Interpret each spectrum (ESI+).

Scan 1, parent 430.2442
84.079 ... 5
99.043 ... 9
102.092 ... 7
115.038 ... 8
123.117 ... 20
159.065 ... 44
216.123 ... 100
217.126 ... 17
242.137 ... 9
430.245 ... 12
Likely COC(=O)CCC(=O)OCCN1C(C)(C)CC(OC(=O)CCC(=O)OC)CC1(C)C (C21H35NO8, [M+H]+). Likely class: Carboxylic acids and derivatives. Confidence 0.78. Eluted at 207 s.
Possible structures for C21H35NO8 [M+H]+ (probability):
  COC(=O)CCC(=O)OCCN1C(C)(C)CC(OC(=O)CCC(=O)OC)CC1(C)C, p=78%
  other, p=22%
Peak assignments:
  99.043 = C5H7O2+
  102.092 = C5H12NO+
  115.038 = C5H7O3+
  123.117 = C9H15+
  159.065 = C7H11O4+
  216.123 = C10H18NO4+
  242.137 = C12H20NO4+ (loss of C9H16O4)
  430.245 = C21H36NO8+ precursor

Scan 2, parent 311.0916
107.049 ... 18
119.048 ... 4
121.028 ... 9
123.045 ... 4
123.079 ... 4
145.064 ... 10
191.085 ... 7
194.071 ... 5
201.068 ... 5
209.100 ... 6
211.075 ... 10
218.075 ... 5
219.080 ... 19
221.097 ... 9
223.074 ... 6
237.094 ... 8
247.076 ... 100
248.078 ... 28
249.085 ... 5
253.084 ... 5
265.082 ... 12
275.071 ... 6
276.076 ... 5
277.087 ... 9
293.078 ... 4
Ion C18H15O5+, likely [M+H]+ of C18H14O5; structure open. Confidence 0.87. Eluted at 210 s.
Peak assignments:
  107.049 = C7H7O+
  121.028 = C7H5O2+ (loss of C11H10O3)
  145.064 = C10H9O+ (loss of C8H6O4)
  191.085 = C15H11+ (loss of C3H4O5)
  211.075 = C14H11O2+ (loss of C4H4O3)
  219.080 = C16H11O+ (loss of C2H4O4)
  221.097 = C16H13O+ (loss of C2H2O4)
  223.074 = C15H11O2+ (loss of C3H4O3)
  247.076 = C17H11O2+ (loss of CH2O2 + H2O)
  275.071 = C18H11O3+ (loss of 2 H2O)

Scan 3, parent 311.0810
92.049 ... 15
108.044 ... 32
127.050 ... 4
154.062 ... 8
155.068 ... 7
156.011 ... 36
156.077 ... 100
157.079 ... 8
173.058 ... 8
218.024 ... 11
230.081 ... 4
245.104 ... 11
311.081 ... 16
Likely Sulfadimethoxine, COc1cc(NS(=O)(=O)c2ccc(N)cc2)nc(OC)n1 (C12H14N4O4S, [M+H]+). Confidence 0.79. Eluted at 232 s.
Possible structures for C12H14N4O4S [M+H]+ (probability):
  Sulfadimethoxine, COc1cc(NS(=O)(=O)c2ccc(N)cc2)nc(OC)n1, p=79%
  sulphamoprine, COc1cc(OC)nc(NS(=O)(=O)c2ccc(N)cc2)n1, p=9%
  Sulfadoxine, COc1ncnc(NS(=O)(=O)c2ccc(N)cc2)c1OC, p=5%
  other, p=7%
Peak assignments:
  92.049 = C6H6N+
  108.044 = C6H6NO+
  127.050 = C5H7N2O2+ (loss of C7H8N2O2S)
  154.062 = C6H8N3O2+ (loss of C6H7NO2S)
  156.011 = C6H6NO2S+ (loss of C6H9N3O2)
  156.077 = C6H10N3O2+ (loss of C6H5NO2S)
  218.024 = C6H8N3O4S+ (loss of C6H7N)
  245.104 = C12H13N4O2+ (loss of H2O2S)
  311.081 = C12H15N4O4S+ precursor

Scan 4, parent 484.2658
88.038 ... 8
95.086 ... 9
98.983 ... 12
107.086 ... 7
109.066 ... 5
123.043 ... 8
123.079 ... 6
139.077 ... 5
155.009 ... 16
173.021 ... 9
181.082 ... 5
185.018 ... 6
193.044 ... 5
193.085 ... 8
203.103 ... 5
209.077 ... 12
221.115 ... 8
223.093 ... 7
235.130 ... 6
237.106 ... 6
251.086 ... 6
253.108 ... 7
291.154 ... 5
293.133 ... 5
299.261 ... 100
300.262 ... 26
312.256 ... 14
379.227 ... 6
Best ion formula, uncertain: C21H43NO9P+. A better scan would help confirm this. Eluted at 360 s.

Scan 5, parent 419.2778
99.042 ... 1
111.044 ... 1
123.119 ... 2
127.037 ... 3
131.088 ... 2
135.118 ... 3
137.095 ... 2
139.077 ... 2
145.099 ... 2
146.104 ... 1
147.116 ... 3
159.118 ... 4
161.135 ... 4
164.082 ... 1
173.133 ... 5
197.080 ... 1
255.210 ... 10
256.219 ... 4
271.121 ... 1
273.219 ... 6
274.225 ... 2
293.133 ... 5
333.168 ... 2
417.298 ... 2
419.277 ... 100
Best ion formula, uncertain: C25H39O5+. Confidence 0.56. Eluted at 425 s.
Peak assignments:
  111.044 = C6H7O2+
  135.118 = C10H15+
  147.116 = C11H15+
  159.118 = C12H15+
  173.133 = C13H17+
  255.210 = C19H27+ (loss of C6H12O5)
  273.219 = C19H29O+ (loss of C6H10O4)
  333.168 = C19H25O5+ (loss of C6H14)
  419.277 = C25H39O5+ precursor

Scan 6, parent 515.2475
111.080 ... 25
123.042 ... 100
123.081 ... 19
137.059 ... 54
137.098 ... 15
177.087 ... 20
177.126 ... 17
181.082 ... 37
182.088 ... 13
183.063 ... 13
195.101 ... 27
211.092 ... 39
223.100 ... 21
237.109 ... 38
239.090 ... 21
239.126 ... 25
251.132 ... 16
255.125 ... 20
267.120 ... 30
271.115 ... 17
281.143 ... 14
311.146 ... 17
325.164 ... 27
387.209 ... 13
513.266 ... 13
Ion C23H40NaO11+, likely [M+Na]+ of C23H40O11; structure open. A better scan would help confirm this. Confidence 0.70. Eluted at 427 s.
Peak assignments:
  111.080 = C7H11O+
  123.081 = C8H11O+
  177.126 = C10H18NaO+
  271.115 = C11H20NaO6+
  311.146 = C14H24NaO6+

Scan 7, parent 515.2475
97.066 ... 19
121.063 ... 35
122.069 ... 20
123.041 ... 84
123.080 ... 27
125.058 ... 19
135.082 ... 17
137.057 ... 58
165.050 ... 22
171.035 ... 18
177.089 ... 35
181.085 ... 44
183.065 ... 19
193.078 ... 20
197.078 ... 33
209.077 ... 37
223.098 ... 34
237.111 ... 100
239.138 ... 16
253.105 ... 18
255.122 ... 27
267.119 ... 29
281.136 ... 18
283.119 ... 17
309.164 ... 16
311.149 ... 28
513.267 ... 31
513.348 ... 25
Best ion formula, uncertain: C23H40NaO11+. A better scan would help confirm this. Confidence 0.74. Eluted at 430 s.
Peak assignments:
  97.066 = C6H9O+
  123.080 = C8H11O+
  125.058 = C5H10NaO2+
  223.098 = C12H15O4+
  281.136 = C13H22NaO5+
  283.119 = C14H19O6+
  311.149 = C16H23O6+

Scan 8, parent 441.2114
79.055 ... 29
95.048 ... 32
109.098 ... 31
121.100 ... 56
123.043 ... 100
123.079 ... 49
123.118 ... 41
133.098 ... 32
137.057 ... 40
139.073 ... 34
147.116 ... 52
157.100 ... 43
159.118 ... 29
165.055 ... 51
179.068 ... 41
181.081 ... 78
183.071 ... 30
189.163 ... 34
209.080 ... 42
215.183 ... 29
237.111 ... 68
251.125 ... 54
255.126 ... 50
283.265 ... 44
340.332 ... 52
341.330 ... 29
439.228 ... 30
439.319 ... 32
Best ion formula, uncertain: C22H33O9+. A better scan would help confirm this. Eluted at 438 s.

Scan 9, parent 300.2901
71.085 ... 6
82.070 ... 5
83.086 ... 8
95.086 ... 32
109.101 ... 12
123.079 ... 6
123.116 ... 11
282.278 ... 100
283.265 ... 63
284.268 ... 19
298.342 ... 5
Likely Palmitoylethanolamide, CCCCCCCCCCCCCCCC(=O)NCCO or a close isomer (C18H37NO2, [M+H]+). Likely class: Organonitrogen compounds. Confidence 0.72. Eluted at 441 s.
Possible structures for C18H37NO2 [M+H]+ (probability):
  Palmitoylethanolamide, CCCCCCCCCCCCCCCC(=O)NCCO, p=72%
  2-aminoethyl hexadecanoate, CCCCCCCCCCCCCCCC(=O)OCCN, p=4%
  other, p=24%
Peak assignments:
  71.085 = C5H11+
  83.086 = C6H11+
  95.086 = C7H11+
  109.101 = C8H13+ (loss of C10H25NO2)
  123.079 = C8H11O+ (loss of C10H27NO)
  123.116 = C9H15+ (loss of C9H23NO2)
  282.278 = C18H36NO+ (loss of H2O)
  283.265 = C18H35O2+ (loss of NH3)

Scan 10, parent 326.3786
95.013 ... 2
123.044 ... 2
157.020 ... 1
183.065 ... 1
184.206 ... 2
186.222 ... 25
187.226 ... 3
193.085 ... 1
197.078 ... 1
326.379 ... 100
Didecyl-dimethylammonium, CCCCCCCCCC[N+](C)(C)CCCCCCCCCC or a close isomer (C22H48N, [M]+). Likely class: Organonitrogen compounds. A better scan would help confirm this. Confidence 0.92. Eluted at 446 s.
Possible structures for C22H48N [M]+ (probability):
  Didecyl-dimethylammonium, CCCCCCCCCC[N+](C)(C)CCCCCCCCCC, p=35%
  other, p=65%
Peak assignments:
  184.206 = C12H26N+ (loss of C10H22)
  186.222 = C12H28N+ (loss of C10H20)
  326.379 = C22H48N+ precursor

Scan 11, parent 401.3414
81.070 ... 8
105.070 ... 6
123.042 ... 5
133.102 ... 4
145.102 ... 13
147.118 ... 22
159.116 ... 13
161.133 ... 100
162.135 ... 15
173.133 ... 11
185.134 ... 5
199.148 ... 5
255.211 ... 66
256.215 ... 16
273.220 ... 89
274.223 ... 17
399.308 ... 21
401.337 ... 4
Ion C27H45O2+, likely [M+H]+ of C27H44O2; structure open. Likely class: Steroids and steroid derivatives. Confidence 0.76. Eluted at 448 s.
Possible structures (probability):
  C=C(C)CCC1OC2CC3C4CCC5CC(O)CCC5(C)C4CCC3(C)C2C1C as [M+H]+, p=28%
  CC(CO)CCC1OC2CC3C4CCC5CC(O)CCC5(C)C4CCC3(C)C2C1C as [M+H-H2O]+, p=6%
  CC(CO)CCC1OC2CC3C4CC=C5CCCCC5(C)C4CCC3(C)C2C1C as [M+H]+, p=5%
  Sapogenins, CC1CCC2(OC1)OC1CC3C4CCC5CCCCC5(C)C4CCC3(C)C1C2C as [M+H]+, p=4%
  other, p=57%
Peak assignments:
  81.070 = C6H9+
  105.070 = C8H9+
  133.102 = C10H13+
  145.102 = C11H13+
  147.118 = C11H15+
  159.116 = C12H15+
  161.133 = C12H17+
  173.133 = C13H17+
  185.134 = C14H17+
  199.148 = C15H19+
  255.211 = C19H27+ (loss of C8H18O2)
  273.220 = C19H29O+ (loss of C8H16O)
  401.337 = C27H45O2+ precursor

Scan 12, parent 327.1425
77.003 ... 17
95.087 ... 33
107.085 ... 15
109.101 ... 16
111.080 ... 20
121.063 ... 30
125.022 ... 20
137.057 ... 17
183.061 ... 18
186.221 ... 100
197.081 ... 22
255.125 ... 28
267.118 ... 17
Small ions: 109.101 C8H13+, 95.087 C7H11+. Eluted at 458 s.

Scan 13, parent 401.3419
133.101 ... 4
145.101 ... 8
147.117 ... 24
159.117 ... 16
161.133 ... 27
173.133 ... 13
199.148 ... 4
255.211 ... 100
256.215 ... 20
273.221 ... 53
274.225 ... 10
Ion C27H45O2+, likely [M+H]+ of C27H44O2; structure open. Likely class: Steroids and steroid derivatives. Confidence 0.77. Eluted at 462 s.
Possible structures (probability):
  C=C(C)CCC1OC2CC3C4CCC5CC(O)CCC5(C)C4CCC3(C)C2C1C as [M+H]+, p=28%
  CC(CO)CCC1OC2CC3C4CCC5CC(O)CCC5(C)C4CCC3(C)C2C1C as [M+H-H2O]+, p=6%
  CC(CO)CCC1OC2CC3C4CC=C5CCCCC5(C)C4CCC3(C)C2C1C as [M+H]+, p=5%
  Sapogenins, CC1CCC2(OC1)OC1CC3C4CCC5CCCCC5(C)C4CCC3(C)C1C2C as [M+H]+, p=4%
  other, p=57%
Peak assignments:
  133.101 = C10H13+
  145.101 = C11H13+
  147.117 = C11H15+
  159.117 = C12H15+
  161.133 = C12H17+
  173.133 = C13H17+
  199.148 = C15H19+
  255.211 = C19H27+ (loss of C8H18O2)
  273.221 = C19H29O+ (loss of C8H16O)

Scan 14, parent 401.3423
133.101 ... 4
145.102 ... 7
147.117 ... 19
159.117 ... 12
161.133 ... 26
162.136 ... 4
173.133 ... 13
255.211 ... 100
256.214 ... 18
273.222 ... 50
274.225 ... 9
Ion C27H45O2+, likely [M+H]+ of C27H44O2; structure open. Likely class: Steroids and steroid derivatives. Confidence 0.77. Eluted at 464 s.
Possible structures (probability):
  C=C(C)CCC1OC2CC3C4CCC5CC(O)CCC5(C)C4CCC3(C)C2C1C as [M+H]+, p=28%
  CC(CO)CCC1OC2CC3C4CCC5CC(O)CCC5(C)C4CCC3(C)C2C1C as [M+H-H2O]+, p=6%
  CC(CO)CCC1OC2CC3C4CC=C5CCCCC5(C)C4CCC3(C)C2C1C as [M+H]+, p=5%
  Sapogenins, CC1CCC2(OC1)OC1CC3C4CCC5CCCCC5(C)C4CCC3(C)C1C2C as [M+H]+, p=4%
  other, p=57%
Peak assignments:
  133.101 = C10H13+
  145.102 = C11H13+
  147.117 = C11H15+
  159.117 = C12H15+
  161.133 = C12H17+
  173.133 = C13H17+
  255.211 = C19H27+ (loss of C8H18O2)
  273.222 = C19H29O+ (loss of C8H16O)

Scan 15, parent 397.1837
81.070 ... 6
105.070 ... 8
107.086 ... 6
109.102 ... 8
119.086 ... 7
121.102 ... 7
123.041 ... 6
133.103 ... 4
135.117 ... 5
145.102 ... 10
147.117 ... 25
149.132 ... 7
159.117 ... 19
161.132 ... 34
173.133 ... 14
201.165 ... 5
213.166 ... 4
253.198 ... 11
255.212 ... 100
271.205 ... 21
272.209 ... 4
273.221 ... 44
Best ion formula, uncertain: C20H29O8+. A better scan would help confirm this. Confidence 0.59. Eluted at 465 s.
Possible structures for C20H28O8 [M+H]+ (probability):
  COC(=O)C=CC(=O)OC1OC2OC3(C)CCC4C(C)CCC(C1C)C24OO3, p=29%
  other, p=71%
Peak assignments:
  81.070 = C6H9+
  105.070 = C8H9+
  107.086 = C8H11+
  109.102 = C8H13+
  119.086 = C9H11+
  121.102 = C9H13+
  135.117 = C10H15+
  145.102 = C11H13+
  147.117 = C11H15+
  149.132 = C11H17+
  159.117 = C12H15+
  161.132 = C12H17+
  173.133 = C13H17+
  201.165 = C15H21+ (loss of C5H8O8)

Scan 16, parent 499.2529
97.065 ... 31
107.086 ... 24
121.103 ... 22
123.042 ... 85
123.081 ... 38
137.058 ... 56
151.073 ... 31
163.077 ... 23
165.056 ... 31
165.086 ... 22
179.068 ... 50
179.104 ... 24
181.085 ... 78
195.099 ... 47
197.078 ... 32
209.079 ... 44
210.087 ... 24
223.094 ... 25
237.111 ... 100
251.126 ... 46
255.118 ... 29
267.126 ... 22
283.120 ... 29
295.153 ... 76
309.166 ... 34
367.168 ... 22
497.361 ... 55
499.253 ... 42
Small ions: 107.086 C8H11+. Candidate ion formulas, none certain: C23H40NaO10+, score 0.09. Eluted at 473 s.

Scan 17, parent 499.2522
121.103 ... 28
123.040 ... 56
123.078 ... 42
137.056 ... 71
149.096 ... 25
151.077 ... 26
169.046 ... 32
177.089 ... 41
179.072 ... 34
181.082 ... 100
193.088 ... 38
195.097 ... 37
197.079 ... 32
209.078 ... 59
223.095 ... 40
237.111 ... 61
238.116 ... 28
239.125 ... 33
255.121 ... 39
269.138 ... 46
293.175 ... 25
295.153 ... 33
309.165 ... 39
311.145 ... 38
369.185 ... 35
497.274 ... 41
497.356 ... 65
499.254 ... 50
Not annotated. Eluted at 475 s.

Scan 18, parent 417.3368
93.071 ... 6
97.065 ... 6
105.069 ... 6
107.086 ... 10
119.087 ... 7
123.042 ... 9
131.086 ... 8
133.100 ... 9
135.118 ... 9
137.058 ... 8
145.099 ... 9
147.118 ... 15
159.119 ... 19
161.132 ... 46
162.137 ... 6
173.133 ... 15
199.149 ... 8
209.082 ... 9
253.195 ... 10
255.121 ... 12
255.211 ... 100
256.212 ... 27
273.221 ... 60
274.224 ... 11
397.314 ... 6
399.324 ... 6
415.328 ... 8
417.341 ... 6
[M+H]+ of C27H44O3; best candidate, uncertain: Tigogenin, CC1CCC2(OC1)OC1CC3C4CCC5CC(O)CCC5(C)C4CCC3(C)C1C2C. Confidence 0.54. Eluted at 479 s.
Possible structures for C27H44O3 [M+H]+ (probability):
  Tigogenin, CC1CCC2(OC1)OC1CC3C4CCC5CC(O)CCC5(C)C4CCC3(C)C1C2C, p=54%
  CC1CCC2(OC1)OC1CC3C4CCC5CCC(O)CC5(C)C4CCC3(C)C1C2C, p=9%
  CC1=C(CCC(C)CO)OC2CC3C4CCC5CC(O)CCC5(C)C4CCC3(C)C12, p=3%
  other, p=34%
Peak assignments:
  93.071 = C7H9+
  97.065 = C6H9O+
  105.069 = C8H9+
  107.086 = C8H11+
  131.086 = C10H11+
  133.100 = C10H13+
  147.118 = C11H15+
  161.132 = C12H17+
  173.133 = C13H17+
  199.149 = C15H19+
  255.211 = C19H27+ (loss of C8H18O3)
  273.221 = C19H29O+ (loss of C8H16O2)
  399.324 = C27H43O2+ (loss of H2O)
  417.341 = C27H45O3+ precursor

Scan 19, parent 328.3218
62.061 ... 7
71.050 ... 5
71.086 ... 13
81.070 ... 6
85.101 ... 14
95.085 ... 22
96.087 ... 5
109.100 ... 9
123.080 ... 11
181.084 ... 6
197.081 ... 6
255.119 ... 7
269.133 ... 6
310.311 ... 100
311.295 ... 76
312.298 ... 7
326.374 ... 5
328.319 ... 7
Tentatively NAE 18:0, CCCCCCCCCCCCCCCCCC(=O)NCCO or a related isomer (C20H41NO2, [M+H]+). Confidence 0.63. Eluted at 484 s.
Possible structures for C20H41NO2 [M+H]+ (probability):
  NAE 18:0, CCCCCCCCCCCCCCCCCC(=O)NCCO, p=36%
  other, p=64%
Peak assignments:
  62.061 = C2H8NO+
  71.050 = C4H7O+
  71.086 = C5H11+
  81.070 = C6H9+
  85.101 = C6H13+
  95.085 = C7H11+
  109.100 = C8H13+
  123.080 = C8H11O+
  310.311 = C20H40NO+ (loss of H2O)
  311.295 = C20H39O2+ (loss of NH3)
  328.319 = C20H42NO2+ precursor

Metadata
Source: Ceratotherium simum simum
Instrument: maXis
Preparation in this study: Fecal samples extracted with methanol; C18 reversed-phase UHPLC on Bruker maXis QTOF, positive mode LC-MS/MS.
Extract: methanol
Material: feces
Method: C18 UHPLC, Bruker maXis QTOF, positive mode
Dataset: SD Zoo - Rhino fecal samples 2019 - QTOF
